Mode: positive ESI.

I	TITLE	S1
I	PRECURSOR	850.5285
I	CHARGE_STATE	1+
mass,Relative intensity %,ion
73.064,20,C4H9O+
184.071,7,
366.230,20,
403.280,13,C23H40NaO4+
649.349,5,C33H55NaO9P+
667.453,90,
721.397,22,
727.429,9,C42H64O8P+ loss of C2H14NNaO3
737.474,10,
768.302,13,
791.404,5,
791.446,100,C41H69NaO11P+ loss of C3H9N
792.454,12,C41H70NaO11P+•
832.508,12,C44H76NNaO10P+ loss of H2O
END
Best ion formula, uncertain: C44H78NNaO11P+. Class: Glycerophospholipids. Observed at 244 s.
Candidates for C44H78NO11P [M+Na]+, with the chance of each: CCCCCC=CCC1C(=CC2OC2CCCC(=O)OC(COC(=O)CCCCCCCCCCCCCCC)COP(=O)([O-])OCC[N+](C)(C)C)C(=O)CC1O 30% | something else 70%

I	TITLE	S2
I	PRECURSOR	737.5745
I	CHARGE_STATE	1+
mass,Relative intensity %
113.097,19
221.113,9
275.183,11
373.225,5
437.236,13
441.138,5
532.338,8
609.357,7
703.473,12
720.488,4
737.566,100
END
Best ion formula, uncertain: C45H78NaO6+. This ion alone may not settle the call. Observed at 245 s.

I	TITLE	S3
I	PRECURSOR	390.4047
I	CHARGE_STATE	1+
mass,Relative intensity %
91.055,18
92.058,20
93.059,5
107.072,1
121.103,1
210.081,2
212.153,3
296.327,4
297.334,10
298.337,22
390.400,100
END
Best ion formula, uncertain: C27H50N+. The selected precursor is its M+2 isotope peak. Observed at 246 s.

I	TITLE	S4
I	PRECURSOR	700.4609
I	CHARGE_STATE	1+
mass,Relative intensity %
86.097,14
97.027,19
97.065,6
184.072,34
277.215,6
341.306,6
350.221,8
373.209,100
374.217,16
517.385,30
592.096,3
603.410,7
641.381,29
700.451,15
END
Losses from the precursor: C3H9N to 641.381. Fragments with one fitting formula: 97.065 C6H9O+, 86.097 C5H12N+. Observed at 247 s.

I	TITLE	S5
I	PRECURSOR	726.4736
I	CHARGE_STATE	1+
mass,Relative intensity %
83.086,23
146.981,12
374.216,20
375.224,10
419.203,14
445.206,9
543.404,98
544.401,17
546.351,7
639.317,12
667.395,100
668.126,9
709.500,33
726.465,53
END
Losses from the precursor: C3H9N to 667.395. Fragments with one fitting formula: 83.086 C6H11+. Observed at 250 s.

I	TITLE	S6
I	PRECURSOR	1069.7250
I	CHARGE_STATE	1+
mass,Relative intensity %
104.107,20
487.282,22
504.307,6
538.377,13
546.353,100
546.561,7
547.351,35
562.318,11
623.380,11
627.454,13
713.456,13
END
Ion formula C52H108N2NaO14P2+; adduct and structure open. Observed at 252 s.

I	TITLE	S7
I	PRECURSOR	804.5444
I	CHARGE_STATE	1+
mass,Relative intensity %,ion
85.101,5,C6H13+
104.107,3,
184.073,88,C5H15NO4P+
184.159,2,
185.076,3,
195.172,2,
432.853,9,
526.290,2,
583.013,4,
589.451,4,
745.412,4,
772.538,4,
787.447,5,
804.538,100,precursor
END
Tentatively CCCCCCCCCCCCCC(=O)OCC(COP(=O)([O-])OCC[N+](C)(C)C)OC(=O)CCCC=CCC1C(O)CC(O)C1C=CC(O)CCCCC or a related isomer (C42H78NO11P, [M+H]+). A better scan would help confirm this. Observed at 259 s.

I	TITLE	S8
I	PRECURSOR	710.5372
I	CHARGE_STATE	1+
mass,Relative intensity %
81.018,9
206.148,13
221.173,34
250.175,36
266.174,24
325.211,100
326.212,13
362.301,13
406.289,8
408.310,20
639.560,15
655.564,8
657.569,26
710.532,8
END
Ranked ion formulas (unconfirmed): C39H72N3O8+ 0.09. Observed at 260 s.

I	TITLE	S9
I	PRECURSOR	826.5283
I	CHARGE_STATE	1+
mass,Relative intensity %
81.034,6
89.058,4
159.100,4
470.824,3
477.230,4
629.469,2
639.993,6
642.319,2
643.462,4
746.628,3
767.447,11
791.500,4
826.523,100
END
Best ion formula, uncertain: C42H78NNaO11P+. This ion alone may not settle the call. Observed at 263 s.

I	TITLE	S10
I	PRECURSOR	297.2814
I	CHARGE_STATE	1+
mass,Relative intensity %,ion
67.054,38,C5H7+
69.069,100,C5H9+
71.086,37,C5H11+
81.068,71,
83.084,15,
85.104,11,
97.064,47,C6H9O+
111.080,31,C7H11O+ loss of C12H26O
121.099,49,
129.092,31,C7H13O2+ loss of C12H24
136.120,19,
248.990,41,
265.018,33,
281.050,15,
END
A weak lead: FA 18:1 methyl ester, C19H36O2, [M+H]+. Observed at 265 s.

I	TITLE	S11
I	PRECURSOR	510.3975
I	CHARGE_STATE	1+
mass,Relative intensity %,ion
69.071,3,
86.097,8,C5H12N+
104.107,100,C5H14NO+
135.079,4,C9H11O+
149.131,3,
184.072,12,
210.123,9,
238.097,4,
257.073,3,
266.998,5,
346.952,4,
449.237,4,
482.292,4,
510.392,41,precursor
END
C26H57NO6P+; most likely C26H56NO6P as [M+H]+. No structure assigned. Class: Glycerophospholipids. Observed at 268 s.

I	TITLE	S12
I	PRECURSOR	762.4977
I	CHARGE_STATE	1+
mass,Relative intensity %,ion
101.062,12,
184.072,28,C5H15NO4P+
225.163,15,C17H21+
277.180,40,C17H25O3+
299.220,17,C17H31O4+
351.211,9,C27H27+
376.758,16,
541.424,10,C28H62O7P+
589.439,81,C36H62O4P+ loss of C3H11NO7
590.456,17,C32H65NO6P+ loss of C7H8O5
621.472,100,C37H65O7+ loss of C2H8NO4P
622.480,20,C33H69NO7P+ loss of C6H4O4
672.838,9,
730.461,14,C38H69NO10P+ loss of CH4O
END
Best ion formula, uncertain: C39H73NO11P+. Observed at 269 s.

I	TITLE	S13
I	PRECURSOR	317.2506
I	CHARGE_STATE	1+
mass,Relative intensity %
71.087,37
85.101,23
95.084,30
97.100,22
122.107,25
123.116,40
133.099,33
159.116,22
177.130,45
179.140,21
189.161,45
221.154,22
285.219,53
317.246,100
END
Best ion formula, uncertain: C21H33O2+. Observed at 271 s.

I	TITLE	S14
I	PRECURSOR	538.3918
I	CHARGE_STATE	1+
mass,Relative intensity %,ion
74.071,6,
104.108,12,C5H14NO+
105.110,6,
135.077,5,
173.094,4,
184.071,7,
209.118,14,C12H17O3+
281.175,35,C16H25O4+
282.176,7,
375.228,10,
451.192,4,
520.215,4,
520.377,4,C27H55NO6P+ loss of H2O
538.387,100,precursor
END
A weak lead: LPC 19:0, C27H56NO7P, [M+H]+. A better scan would help confirm this. Observed at 272 s.

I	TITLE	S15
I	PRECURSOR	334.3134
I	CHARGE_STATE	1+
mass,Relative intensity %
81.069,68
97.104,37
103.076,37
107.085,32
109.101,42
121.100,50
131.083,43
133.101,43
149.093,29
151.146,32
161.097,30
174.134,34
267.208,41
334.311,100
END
Ion formula C22H40NO+; adduct and structure open. Observed at 274 s.

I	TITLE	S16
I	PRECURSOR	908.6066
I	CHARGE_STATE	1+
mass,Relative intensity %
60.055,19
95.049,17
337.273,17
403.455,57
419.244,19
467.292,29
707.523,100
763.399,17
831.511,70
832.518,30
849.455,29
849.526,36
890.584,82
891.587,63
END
Losses from the precursor: H2O to 890.584, C3H9N to 849.526. Observed at 281 s.

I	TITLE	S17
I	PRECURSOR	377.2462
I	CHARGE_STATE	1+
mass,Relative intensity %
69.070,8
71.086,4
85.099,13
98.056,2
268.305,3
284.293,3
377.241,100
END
Fragments with one fitting formula: 71.086 C5H11+, 69.070 C5H9+. Observed at 284 s.

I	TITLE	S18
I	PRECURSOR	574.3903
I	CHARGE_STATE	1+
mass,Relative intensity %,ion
86.095,8,
104.106,100,C5H14NO+
111.115,4,
146.981,10,C2H5NaO4P+
328.228,9,
369.334,12,C23H45O3+
489.196,3,
515.203,5,
515.242,4,
515.310,94,C25H49NaO7P+ loss of C3H9N
516.307,17,C24H48NNaO7P+ loss of C4H10
548.786,4,
557.418,4,
574.385,32,precursor
END
Probably LPC 20:0, C28H58NO7P, as [M+Na]+. A better scan would help confirm this. Observed at 285 s.

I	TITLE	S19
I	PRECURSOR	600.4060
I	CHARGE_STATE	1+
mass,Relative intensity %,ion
71.073,4,
86.097,6,C5H12N+
89.059,8,
104.107,100,C5H14NO+
133.086,7,
146.981,17,C2H5NaO4P+
175.095,8,C8H15O4+
327.220,3,
343.148,5,
395.347,9,C23H48NaO3+
541.325,86,C27H51NaO7P+ loss of C3H9N
542.327,16,
560.271,2,
600.399,43,precursor
END
C30H60NNaO7P+; most likely C30H60NO7P as [M+Na]+. No structure assigned. Class: Glycerophospholipids. Observed at 287 s.

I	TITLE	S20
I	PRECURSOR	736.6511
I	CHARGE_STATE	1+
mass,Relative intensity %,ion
142.936,13,
189.162,18,
227.124,11,
253.199,12,
254.288,13,
326.216,11,
381.315,26,C27H41O+
531.465,13,
547.395,25,
663.324,13,
665.585,100,C45H77O3+ loss of H9NO3
666.586,46,C44H76NO3+ loss of CH10O3
683.598,68,C45H79O4+ loss of 2 H2O + NH3
684.597,13,
END
Best ion formula, uncertain: C45H86NO6+. Observed at 288 s.

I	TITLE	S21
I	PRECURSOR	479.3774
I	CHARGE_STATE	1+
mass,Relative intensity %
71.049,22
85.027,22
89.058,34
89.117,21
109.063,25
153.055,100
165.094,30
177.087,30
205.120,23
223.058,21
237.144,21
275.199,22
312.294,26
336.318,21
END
Best ion formula, uncertain: C29H51O5+. A better scan would help confirm this. Observed at 292 s.

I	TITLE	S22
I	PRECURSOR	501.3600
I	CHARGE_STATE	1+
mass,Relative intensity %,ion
80.946,15,
111.038,14,
123.041,25,C5H8NaO2+
131.067,9,
148.014,100,C6H5NaO3+•
197.081,10,C10H13O4+
285.213,14,
343.270,10,
359.147,9,
375.283,16,
415.326,7,
467.372,8,
END
Best ion formula, uncertain: C29H50NaO5+. This ion alone may not settle the call. Observed at 293 s.

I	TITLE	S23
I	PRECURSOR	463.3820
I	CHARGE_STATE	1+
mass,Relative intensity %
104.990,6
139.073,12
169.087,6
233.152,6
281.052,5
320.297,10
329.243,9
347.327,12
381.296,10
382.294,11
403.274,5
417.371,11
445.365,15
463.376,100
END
Losses from the precursor: CH2O2 to 417.371. Observed at 298 s.

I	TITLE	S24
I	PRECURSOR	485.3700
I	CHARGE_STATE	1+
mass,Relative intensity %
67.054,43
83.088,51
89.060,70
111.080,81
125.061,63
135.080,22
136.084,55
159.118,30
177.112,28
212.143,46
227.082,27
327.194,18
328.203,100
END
Fragments with one fitting formula: 159.118 C12H15+, 89.060 C4H9O2+, 67.054 C5H7+. Often a marker: 89.060 (polyethylene glycol unit); isomers are possible. Observed at 299 s.

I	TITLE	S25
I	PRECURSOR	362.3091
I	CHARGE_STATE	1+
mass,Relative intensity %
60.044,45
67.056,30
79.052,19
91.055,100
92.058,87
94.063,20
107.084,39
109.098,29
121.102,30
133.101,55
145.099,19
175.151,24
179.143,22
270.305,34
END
Ion formula C23H40NO2+; adduct and structure open. Observed at 302 s.

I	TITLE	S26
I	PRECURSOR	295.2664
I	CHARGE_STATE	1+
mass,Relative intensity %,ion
67.054,26,C5H7+
69.070,27,C5H9+
81.070,63,C6H9+
95.086,55,C7H11+
97.101,100,C7H13+ loss of C12H22O2
99.080,27,C6H11O+ loss of C13H24O
109.101,34,C8H13+ loss of C11H22O2
149.132,30,C11H17+ loss of C8H18O2
163.149,25,
175.147,32,
181.159,42,C12H21O+ loss of C7H14O
193.123,20,
245.226,88,C18H29+ loss of CH6O2
263.238,55,C18H31O+ loss of CH4O
END
C19H35O2+; most likely C19H34O2 as [M+H]+. No structure assigned. Class: Fatty Acyls. Observed at 302 s.

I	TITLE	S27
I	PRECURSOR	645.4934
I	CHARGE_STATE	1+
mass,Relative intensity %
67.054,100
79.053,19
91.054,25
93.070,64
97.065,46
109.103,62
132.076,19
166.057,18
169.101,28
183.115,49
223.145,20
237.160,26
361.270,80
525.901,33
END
Fragments with one fitting formula: 169.101 C13H13+, 97.065 C6H9O+, 93.070 C7H9+, 91.054 C7H7+, 67.054 C5H7+. Often a marker: 91.054 (benzyl or tropylium); isomers are possible. Observed at 303 s.

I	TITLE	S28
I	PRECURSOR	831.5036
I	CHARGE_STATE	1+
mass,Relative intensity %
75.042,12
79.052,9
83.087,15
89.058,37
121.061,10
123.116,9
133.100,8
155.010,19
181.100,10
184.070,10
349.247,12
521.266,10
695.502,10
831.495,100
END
Fragments with one fitting formula: 123.116 C9H15+. Observed at 304 s.

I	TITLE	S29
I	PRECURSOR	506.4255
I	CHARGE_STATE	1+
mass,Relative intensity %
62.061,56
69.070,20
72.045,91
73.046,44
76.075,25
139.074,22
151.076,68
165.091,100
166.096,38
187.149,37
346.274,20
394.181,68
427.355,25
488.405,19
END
Fragments with one fitting formula: 151.076 C9H11O2+, 76.075 C3H10NO+, 72.045 C3H6NO+, 69.070 C5H9+. Observed at 305 s.

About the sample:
MS platform: 6560 Q-TOF LC/MS
Study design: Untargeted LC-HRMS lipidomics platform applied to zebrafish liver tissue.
Run type: pooled QC
Project: Lipidomics of zebrafish liver tissues
Repository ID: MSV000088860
